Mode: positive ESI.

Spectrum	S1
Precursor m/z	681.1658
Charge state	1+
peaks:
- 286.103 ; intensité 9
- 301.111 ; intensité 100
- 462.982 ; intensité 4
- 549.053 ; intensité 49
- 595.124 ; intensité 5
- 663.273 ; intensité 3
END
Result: Tentative composition C30H33O18+. This scan alone may not settle the call. It comes off at 52.0 min. Energy setting: 35.

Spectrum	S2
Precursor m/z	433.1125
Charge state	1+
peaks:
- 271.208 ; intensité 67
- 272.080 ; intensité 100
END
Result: Tentative composition C21H21O10+. This scan alone may not settle the call. Much of the strong signal is not assigned to this ion. It comes off at 47.6 min. Energy setting: 35.

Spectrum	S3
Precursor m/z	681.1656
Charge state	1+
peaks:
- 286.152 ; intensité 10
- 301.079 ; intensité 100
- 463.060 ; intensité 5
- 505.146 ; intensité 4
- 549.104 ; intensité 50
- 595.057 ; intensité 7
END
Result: Tentative composition C30H33O18+. This scan alone may not settle the call. It comes off at 49.0 min. Energy setting: 35.

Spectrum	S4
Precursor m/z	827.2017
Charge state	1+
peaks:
- 271.057 ; intensité 55
- 291.141 ; intensité 4
- 433.144 ; intensité 7 "C29H21O4+"
- 519.113 ; intensité 100 "C24H23O13+"
- 579.205 ; intensité 4
- 740.990 ; intensité 3
END
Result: Tentative composition C39H39O20+. It comes off at 52.6 min. Energy setting: 35.

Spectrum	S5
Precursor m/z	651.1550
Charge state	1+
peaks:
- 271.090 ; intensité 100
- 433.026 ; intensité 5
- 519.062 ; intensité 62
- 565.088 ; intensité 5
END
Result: Composition C29H31O17+; not identified further. This scan alone may not settle the call. Much of the strong signal is not assigned to this ion. It comes off at 50.9 min. Energy setting: 35.

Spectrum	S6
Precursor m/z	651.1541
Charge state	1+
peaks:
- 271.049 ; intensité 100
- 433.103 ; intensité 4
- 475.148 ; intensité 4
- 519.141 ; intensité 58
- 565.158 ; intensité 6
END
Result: Composition C29H31O17+; not identified further. This scan alone may not settle the call. Much of the strong signal is not assigned to this ion. It comes off at 48.4 min. Energy setting: 35.

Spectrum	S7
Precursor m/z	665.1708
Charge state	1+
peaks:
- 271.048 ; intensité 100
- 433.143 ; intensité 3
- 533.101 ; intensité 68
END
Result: Formula candidates: C22H39N2O17P2+, score 0.25. It comes off at 52.6 min. Energy setting: 35.

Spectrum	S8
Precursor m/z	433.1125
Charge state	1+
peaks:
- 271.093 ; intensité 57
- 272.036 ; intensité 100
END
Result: Tentative composition C21H21O10+. This scan alone may not settle the call. Much of the strong signal is not assigned to this ion. It comes off at 47.7 min. Energy setting: 35.

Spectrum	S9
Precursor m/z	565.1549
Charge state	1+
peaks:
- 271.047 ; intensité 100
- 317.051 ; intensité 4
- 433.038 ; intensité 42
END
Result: Tentative composition C26H29O14+. This scan alone may not settle the call. It comes off at 47.1 min. Energy setting: 35.

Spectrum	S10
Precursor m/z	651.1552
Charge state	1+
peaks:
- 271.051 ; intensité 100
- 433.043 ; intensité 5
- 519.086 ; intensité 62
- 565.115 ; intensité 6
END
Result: Composition C29H31O17+; not identified further. This scan alone may not settle the call. Much of the strong signal is not assigned to this ion. It comes off at 57.4 min. Energy setting: 35.

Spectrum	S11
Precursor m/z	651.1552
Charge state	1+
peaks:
- 271.060 ; intensité 100 "C15H11O5+"
- 433.136 ; intensité 4 "C18H25O12+"
- 475.175 ; intensité 3
- 519.105 ; intensité 60
- 565.082 ; intensité 6 "C24H21O16+ (C5H10O lost)"
END
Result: Ion C29H31O17+, likely [M+H]+ of C29H30O17; structure open. It comes off at 52.5 min. Energy setting: 35.

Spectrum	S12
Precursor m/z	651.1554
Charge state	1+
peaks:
- 271.082 ; intensité 100 "C12H15O7+"
- 433.030 ; intensité 5
- 519.054 ; intensité 61 "C26H15O12+"
- 565.006 ; intensité 5
END
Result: Composition C29H31O17+; not identified further. This scan alone may not settle the call. It comes off at 52.2 min. Energy setting: 35.

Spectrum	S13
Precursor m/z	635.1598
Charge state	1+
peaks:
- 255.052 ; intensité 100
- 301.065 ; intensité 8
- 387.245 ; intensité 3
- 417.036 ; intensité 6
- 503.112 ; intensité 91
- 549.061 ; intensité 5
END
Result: Tentative composition C27H32NaO16+. This scan alone may not settle the call. It comes off at 53.8 min. Energy setting: 35.

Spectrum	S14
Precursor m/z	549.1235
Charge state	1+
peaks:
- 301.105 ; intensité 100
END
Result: Tentative composition C25H25O14+. This scan alone may not settle the call. It comes off at 52.1 min. Energy setting: 35.

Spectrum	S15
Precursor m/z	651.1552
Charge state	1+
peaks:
- 271.066 ; intensité 100 "C8H15O10+"
- 433.069 ; intensité 5
- 519.077 ; intensité 60 "C23H19O14+"
- 565.133 ; intensité 5
END
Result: Tentative composition C29H31O17+. It comes off at 49.6 min. Energy setting: 35.
Possible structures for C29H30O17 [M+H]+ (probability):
  Malonylapiin, O=C(O)CC(=O)OCC1OC(Oc2cc(O)c3c(=O)cc(-c4ccc(O)cc4)oc3c2)C(OC2OCC(O)(CO)C2O)C(O)C1O 10%
  other 90%

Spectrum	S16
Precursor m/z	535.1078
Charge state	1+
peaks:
- 287.071 ; intensité 100 "C19H11O3+"
- 449.077 ; intensité 20
- 491.073 ; intensité 4
- 517.041 ; intensité 4
END
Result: Tentative composition C24H23O14+. It comes off at 47.2 min. Energy setting: 35.

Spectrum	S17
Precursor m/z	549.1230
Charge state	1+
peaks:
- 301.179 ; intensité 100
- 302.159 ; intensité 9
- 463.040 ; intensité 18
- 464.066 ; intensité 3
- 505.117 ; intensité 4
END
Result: Tentative composition C25H25O14+. This scan alone may not settle the call. It comes off at 51.3 min. Energy setting: 35.

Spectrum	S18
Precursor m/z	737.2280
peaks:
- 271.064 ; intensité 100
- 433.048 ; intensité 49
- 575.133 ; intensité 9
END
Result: Formula candidates: C28H42N4O17P+, score 0.15. It comes off at 47.8 min. Energy setting: 35.

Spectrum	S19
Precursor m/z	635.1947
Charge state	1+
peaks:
- 255.170 ; intensité 12
- 271.060 ; intensité 100 "C15H11O5+"
- 433.040 ; intensité 15 "C17H14NaO12+"
- 503.021 ; intensité 12
END
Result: Tentative composition C28H36NaO15+. This scan alone may not settle the call. It comes off at 54.4 min. Energy setting: 35.

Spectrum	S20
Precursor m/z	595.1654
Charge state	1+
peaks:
- 301.112 ; intensité 100 "C10H21O10+"
- 433.143 ; intensité 4
- 463.030 ; intensité 38
END
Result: Composition C27H31O15+; not identified further. This scan alone may not settle the call. It comes off at 47.5 min. Energy setting: 35.

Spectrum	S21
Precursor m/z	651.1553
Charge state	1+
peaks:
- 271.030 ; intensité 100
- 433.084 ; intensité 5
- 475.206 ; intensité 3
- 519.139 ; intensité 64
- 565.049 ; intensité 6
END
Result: Formula candidates: C21H37N2O17P2+, score 0.23. It comes off at 56.0 min. Energy setting: 35.

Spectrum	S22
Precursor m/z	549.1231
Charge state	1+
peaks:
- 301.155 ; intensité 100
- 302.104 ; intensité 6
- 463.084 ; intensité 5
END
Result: Tentative composition C25H25O14+. This scan alone may not settle the call. Much of the strong signal is not assigned to this ion. It comes off at 51.7 min. Energy setting: 35.

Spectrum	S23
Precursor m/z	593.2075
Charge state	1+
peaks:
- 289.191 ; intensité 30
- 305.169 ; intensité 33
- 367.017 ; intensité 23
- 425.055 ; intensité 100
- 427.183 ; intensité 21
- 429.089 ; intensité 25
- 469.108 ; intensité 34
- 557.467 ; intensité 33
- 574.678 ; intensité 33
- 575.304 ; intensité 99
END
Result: Tentative composition C25H37O16+. This ion alone may not settle the call. Much of the strong signal is not assigned to this ion. It comes off at 51.5 min. Energy setting: 35.

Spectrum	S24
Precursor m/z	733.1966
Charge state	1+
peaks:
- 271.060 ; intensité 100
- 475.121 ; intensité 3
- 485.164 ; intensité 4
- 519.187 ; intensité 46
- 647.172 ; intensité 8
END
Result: Formula candidates: C32H38NaO18+, score 0.37. It comes off at 57.8 min. Energy setting: 35.

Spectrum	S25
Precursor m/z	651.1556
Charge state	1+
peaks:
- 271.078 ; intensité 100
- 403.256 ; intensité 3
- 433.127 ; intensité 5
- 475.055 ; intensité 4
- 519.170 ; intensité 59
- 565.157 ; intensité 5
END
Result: Formula candidates: C21H37N2O17P2+, score 0.63. The first would be C21H36N2O17P2 as [M+H]+. Under C21H37N2O17P2+: assigned ions: 565.157 C18H35N2O14P2+, 271.078 C7H15N2O9+. It comes off at 49.2 min. Energy setting: 35.

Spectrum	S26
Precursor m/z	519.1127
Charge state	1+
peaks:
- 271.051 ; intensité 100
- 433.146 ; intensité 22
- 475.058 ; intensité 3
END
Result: Tentative composition C24H23O13+. This scan alone may not settle the call. Much of the strong signal is not assigned to this ion. It comes off at 50.2 min. Energy setting: 35.

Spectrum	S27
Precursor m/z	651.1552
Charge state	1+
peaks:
- 271.076 ; intensité 100 "C19H11O2+"
- 433.077 ; intensité 5 "C20H17O11+"
- 475.109 ; intensité 3
- 519.030 ; intensité 59
- 565.104 ; intensité 5
END
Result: Composition C29H31O17+; not identified further. This scan alone may not settle the call. It comes off at 50.0 min. Energy setting: 35.

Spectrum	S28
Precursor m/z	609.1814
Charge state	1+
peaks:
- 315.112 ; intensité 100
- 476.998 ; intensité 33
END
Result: Composition C28H33O15+; not identified further. This scan alone may not settle the call. Much of the strong signal is not assigned to this ion. It comes off at 50.2 min. Energy setting: 35.

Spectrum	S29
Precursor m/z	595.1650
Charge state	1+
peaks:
- 301.100 ; intensité 100 "C24H13+"
- 463.069 ; intensité 33
END
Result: Composition C27H31O15+; not identified further. This scan alone may not settle the call. It comes off at 47.1 min. Energy setting: 35.
Possible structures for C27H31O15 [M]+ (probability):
  Cyanidin-3-O-rutinoside, CC1OC(OCC2OC(Oc3cc4c(O)cc(O)cc4[o+]c3-c3ccc(O)c(O)c3)C(O)C(O)C2O)C(O)C(O)C1O 11%
  other 89%

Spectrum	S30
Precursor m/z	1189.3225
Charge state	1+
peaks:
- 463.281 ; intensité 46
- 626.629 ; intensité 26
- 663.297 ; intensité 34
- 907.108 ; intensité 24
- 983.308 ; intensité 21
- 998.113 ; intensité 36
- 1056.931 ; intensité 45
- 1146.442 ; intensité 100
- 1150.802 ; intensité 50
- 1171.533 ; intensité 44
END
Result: Tentative composition C54H61O30+. This scan alone may not settle the call. Much of the strong signal is not assigned to this ion. It comes off at 46.9 min. Energy setting: 35.

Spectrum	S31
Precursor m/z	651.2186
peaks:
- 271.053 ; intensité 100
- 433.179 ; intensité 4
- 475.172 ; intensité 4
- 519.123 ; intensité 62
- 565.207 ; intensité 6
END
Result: Formula candidates: C33H35N2O12+, score 0.32. The spectrum may be mixed. It comes off at 48.2 min. Energy setting: 35.

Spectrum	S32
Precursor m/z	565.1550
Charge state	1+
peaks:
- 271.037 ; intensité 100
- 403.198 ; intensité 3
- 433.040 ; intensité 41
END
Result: Composition C26H29O14+; not identified further. This scan alone may not settle the call. It comes off at 47.5 min. Energy setting: 35.

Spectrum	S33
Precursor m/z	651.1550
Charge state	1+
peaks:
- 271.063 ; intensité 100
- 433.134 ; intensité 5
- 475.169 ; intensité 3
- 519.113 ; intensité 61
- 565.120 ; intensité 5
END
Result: Formula candidates: C21H37N2O17P2+, score 0.20. Mass differences fit C5H8O4 to 519.113. It comes off at 51.7 min. Energy setting: 35.

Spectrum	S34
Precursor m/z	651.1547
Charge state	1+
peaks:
- 271.060 ; intensité 100 "C15H11O5+"
- 403.160 ; intensité 3
- 433.138 ; intensité 5
- 519.126 ; intensité 59
- 565.114 ; intensité 5
END
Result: Composition C29H31O17+; not identified further. This scan alone may not settle the call. It comes off at 55.1 min. Energy setting: 35.

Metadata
Listed for the study as a whole: Petroselinum crispum, blank sample
MS platform: LTQ-FT (Thermo Fisher Scientific)
Run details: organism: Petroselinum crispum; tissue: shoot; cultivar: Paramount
Project: LC-MS analysis of parsley
